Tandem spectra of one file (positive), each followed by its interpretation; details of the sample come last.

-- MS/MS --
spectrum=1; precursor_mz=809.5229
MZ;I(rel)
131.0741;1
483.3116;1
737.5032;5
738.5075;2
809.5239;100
Tentative composition C39H78NaO15+. Another ion of the same compound would help confirm this. Eluted at 398 s.

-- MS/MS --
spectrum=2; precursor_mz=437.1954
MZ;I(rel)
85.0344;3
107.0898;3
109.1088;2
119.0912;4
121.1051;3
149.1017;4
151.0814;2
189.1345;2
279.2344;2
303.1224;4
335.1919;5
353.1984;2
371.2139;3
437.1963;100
Tentative composition C24H30NaO6+. Another ion of the same compound would help confirm this. Eluted at 357 s.

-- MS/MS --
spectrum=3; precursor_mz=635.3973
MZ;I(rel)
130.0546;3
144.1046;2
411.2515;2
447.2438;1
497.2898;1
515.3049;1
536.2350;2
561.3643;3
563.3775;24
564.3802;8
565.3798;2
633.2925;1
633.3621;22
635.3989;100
Tentative composition C30H60NaO12+. Another ion of the same compound would help confirm this. Eluted at 359 s.

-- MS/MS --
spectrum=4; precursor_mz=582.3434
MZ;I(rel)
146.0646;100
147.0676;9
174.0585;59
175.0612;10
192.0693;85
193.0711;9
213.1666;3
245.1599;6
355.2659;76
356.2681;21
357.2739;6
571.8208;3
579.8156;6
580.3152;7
Composition C34H48NO7+; not identified further. A better scan would help confirm this. Eluted at 378 s.

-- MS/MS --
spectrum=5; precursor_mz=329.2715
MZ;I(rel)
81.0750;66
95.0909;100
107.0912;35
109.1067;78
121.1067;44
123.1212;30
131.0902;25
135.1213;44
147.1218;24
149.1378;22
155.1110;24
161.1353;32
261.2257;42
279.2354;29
Composition C19H37O4+; not identified further. Some main peaks are unassigned, so the spectrum may be mixed. Eluted at 395 s.

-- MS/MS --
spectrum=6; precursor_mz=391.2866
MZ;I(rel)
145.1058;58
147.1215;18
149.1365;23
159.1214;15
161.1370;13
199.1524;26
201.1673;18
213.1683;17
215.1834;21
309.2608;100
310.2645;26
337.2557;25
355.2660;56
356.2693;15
Composition C24H39O4+; not identified further. A better scan would help confirm this. Some main peaks are unassigned, so the spectrum may be mixed. Eluted at 349 s.

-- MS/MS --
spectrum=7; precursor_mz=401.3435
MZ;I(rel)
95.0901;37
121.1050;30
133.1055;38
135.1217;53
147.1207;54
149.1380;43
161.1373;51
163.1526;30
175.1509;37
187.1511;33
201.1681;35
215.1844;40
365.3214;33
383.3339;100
Composition C27H45O2+; not identified further. Some main peaks are unassigned, so the spectrum may be mixed. Eluted at 352 s.

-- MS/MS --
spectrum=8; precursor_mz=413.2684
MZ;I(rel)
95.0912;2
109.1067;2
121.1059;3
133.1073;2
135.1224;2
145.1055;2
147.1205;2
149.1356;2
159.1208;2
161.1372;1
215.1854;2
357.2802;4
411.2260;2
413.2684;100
Likely formula C24H38O4 ([M+Na]+, ion C24H38NaO4+). Eluted at 349 s.

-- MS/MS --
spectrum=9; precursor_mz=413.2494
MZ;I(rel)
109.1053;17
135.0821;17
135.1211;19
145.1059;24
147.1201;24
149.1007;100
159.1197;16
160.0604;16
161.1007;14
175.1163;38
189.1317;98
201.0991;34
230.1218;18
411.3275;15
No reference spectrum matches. Ranked ion formulas (unconfirmed): C21H37N2O4S+, score 0.09. Fragments with one fitting formula: 135.0821 C9H11O+. Eluted at 399 s.

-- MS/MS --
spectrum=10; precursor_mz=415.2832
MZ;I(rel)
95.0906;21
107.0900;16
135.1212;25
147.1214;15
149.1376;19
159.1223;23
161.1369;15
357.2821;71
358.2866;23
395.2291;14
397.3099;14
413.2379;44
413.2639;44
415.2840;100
Composition C24H40NaO4+; not identified further. A better scan would help confirm this. Some main peaks are unassigned, so the spectrum may be mixed. Eluted at 373 s.

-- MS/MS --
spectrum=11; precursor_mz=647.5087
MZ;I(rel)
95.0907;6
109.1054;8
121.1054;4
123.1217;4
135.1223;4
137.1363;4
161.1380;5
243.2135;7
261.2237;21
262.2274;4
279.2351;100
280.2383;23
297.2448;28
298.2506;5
Tentative composition C36H71O9+. Eluted at 375 s.
Fragment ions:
297.2448 C18H33O3+
279.2351 C18H31O2+
261.2237 C18H29O+
243.2135 C18H27+

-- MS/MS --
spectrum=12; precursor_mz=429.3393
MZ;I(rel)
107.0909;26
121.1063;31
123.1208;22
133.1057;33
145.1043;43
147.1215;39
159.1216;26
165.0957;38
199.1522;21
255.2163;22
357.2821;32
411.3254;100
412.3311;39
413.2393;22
Composition C28H45O3+; not identified further. A better scan would help confirm this. Some main peaks are unassigned, so the spectrum may be mixed. Eluted at 384 s.

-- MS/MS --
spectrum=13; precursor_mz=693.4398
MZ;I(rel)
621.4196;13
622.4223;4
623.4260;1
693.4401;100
Likely formula C33H66O13 ([M+Na]+, ion C33H66NaO13+). Another ion of the same compound would help confirm this. Eluted at 363 s.

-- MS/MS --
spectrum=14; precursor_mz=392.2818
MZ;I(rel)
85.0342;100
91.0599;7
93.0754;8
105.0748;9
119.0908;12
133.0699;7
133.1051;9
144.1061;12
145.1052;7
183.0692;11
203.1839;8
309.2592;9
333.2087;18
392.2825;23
Tentative composition C21H39NNaO4+. Another ion of the same compound would help confirm this. Some main peaks are unassigned, so the spectrum may be mixed. Eluted at 362 s.

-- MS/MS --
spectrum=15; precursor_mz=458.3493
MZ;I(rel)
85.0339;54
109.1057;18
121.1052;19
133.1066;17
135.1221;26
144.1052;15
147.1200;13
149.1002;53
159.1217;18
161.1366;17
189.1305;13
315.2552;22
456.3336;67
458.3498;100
Tentative composition C25H48NO6+. Some main peaks are unassigned, so the spectrum may be mixed. Eluted at 356 s.

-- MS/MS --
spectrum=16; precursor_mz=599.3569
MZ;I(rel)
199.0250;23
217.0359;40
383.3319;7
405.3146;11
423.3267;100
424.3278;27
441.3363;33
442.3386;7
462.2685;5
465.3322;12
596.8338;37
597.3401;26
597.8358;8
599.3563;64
Likely formula C33H52O8 ([M+Na]+, ion C33H52NaO8+). Class: Steroids and steroid derivatives. Another ion of the same compound would help confirm this. Eluted at 394 s.
Fragment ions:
599.3563 C33H52NaO8+ (precursor)
423.3267 C27H44NaO2+
217.0359 C8H9O7+
199.0250 C8H7O6+

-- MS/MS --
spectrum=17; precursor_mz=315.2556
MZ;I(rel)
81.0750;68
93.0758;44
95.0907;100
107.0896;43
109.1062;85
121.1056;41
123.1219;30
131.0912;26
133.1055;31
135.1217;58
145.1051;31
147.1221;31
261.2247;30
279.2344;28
Likely formula C18H34O4 ([M+H]+, ion C18H35O4+). Some main peaks are unassigned, so the spectrum may be mixed. Eluted at 346 s.

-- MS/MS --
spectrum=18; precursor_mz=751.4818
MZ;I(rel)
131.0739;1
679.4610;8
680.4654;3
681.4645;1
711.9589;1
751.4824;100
Tentative composition C36H72NaO14+. Another ion of the same compound would help confirm this. Eluted at 380 s.
Fragment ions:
751.4824 C36H72NaO14+ (precursor)
679.4610 C33H68NaO12+

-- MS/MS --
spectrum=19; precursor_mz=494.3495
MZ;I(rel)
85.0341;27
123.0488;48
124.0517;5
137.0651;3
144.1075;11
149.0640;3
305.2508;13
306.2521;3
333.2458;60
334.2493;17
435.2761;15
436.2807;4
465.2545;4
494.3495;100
Tentative composition C28H48NO6+. A better scan would help confirm this. Eluted at 342 s.

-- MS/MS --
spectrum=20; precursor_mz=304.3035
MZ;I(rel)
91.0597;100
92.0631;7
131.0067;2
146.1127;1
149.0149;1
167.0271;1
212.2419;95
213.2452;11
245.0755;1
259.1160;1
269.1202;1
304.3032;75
Tentative composition C21H38N+. A better scan would help confirm this. Some main peaks are unassigned, so the spectrum may be mixed. Eluted at 388 s.

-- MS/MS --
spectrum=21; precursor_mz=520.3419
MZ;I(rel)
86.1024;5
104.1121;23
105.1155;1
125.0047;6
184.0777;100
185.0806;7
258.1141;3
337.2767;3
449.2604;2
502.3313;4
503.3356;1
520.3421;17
Likely formula C26H50NO7P ([M+H]+, ion C26H51NO7P+). Class: Glycerophospholipids. Eluted at 386 s.
Fragment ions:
520.3421 C26H51NO7P+ (precursor)
184.0777 C12H10NO+

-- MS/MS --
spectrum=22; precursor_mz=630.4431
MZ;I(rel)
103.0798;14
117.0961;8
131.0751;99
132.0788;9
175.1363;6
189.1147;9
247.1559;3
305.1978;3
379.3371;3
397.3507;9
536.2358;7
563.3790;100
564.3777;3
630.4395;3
Composition C30H64NO12+; not identified further. A better scan would help confirm this. Some main peaks are unassigned, so the spectrum may be mixed. Eluted at 348 s.

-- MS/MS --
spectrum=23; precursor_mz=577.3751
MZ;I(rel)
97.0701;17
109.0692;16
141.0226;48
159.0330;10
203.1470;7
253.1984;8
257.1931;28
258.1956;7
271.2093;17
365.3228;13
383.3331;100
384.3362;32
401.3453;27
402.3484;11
Likely formula C33H52O8 ([M+H]+, ion C33H53O8+). Class: Steroids and steroid derivatives. Eluted at 393 s.
Fragment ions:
401.3453 C27H45O2+
383.3331 C27H43O+
365.3228 C27H41+
271.2093 C19H27O+
257.1931 C18H25O+
253.1984 C19H25+

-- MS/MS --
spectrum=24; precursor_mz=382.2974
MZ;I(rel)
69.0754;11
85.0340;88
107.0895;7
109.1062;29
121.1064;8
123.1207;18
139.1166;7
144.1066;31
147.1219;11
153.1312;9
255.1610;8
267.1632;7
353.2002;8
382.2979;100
Tentative composition C22H40NO4+. A better scan would help confirm this. Some main peaks are unassigned, so the spectrum may be mixed. Eluted at 346 s.

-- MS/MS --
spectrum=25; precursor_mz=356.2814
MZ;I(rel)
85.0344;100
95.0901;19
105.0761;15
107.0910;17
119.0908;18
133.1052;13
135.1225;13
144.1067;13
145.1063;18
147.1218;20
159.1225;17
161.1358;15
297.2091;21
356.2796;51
Tentative composition C20H38NO4+. Some main peaks are unassigned, so the spectrum may be mixed. Eluted at 343 s.

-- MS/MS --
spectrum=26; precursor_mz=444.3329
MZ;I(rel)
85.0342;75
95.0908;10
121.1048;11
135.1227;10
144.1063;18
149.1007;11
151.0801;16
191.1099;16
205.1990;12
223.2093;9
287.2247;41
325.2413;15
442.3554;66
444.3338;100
Tentative composition C24H46NO6+. Some main peaks are unassigned, so the spectrum may be mixed. Eluted at 359 s.

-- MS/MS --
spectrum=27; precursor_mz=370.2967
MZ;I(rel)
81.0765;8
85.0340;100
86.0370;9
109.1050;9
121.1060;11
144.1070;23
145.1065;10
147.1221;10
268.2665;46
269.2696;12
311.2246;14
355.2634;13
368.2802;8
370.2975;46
Composition C21H40NO4+; not identified further. Some main peaks are unassigned, so the spectrum may be mixed. Eluted at 360 s.

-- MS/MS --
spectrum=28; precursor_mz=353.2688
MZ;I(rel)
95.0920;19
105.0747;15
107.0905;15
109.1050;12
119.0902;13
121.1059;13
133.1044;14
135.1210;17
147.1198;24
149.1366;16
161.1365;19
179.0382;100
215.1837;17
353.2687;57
Tentative composition C21H37O4+. A better scan would help confirm this. Some main peaks are unassigned, so the spectrum may be mixed. Eluted at 385 s.

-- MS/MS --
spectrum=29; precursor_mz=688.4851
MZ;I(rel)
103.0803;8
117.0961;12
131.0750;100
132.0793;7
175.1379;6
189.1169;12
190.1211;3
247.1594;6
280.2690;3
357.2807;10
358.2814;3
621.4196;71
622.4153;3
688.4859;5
Composition C33H70NO13+; not identified further. A better scan would help confirm this. Eluted at 366 s.
Fragment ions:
688.4859 C33H70NO13+ (precursor)
621.4196 C32H61O11+
357.2807 C24H37O2+

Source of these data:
Sample origin: Mus musculus
Acquired on: impact
Preparation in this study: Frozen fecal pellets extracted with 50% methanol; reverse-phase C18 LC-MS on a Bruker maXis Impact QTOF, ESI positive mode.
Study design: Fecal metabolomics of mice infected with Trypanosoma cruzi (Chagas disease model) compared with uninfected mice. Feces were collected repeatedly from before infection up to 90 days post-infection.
Health: healthy
Method: LC-MS C18 positive ESI, maXis Impact
Material: feces
Treatment: uninfected control
Infection phase: post
Extract: 50% methanol
Latitude and longitude as deposited: 32.84 N, 117.26 W
Time: day 7 post-infection
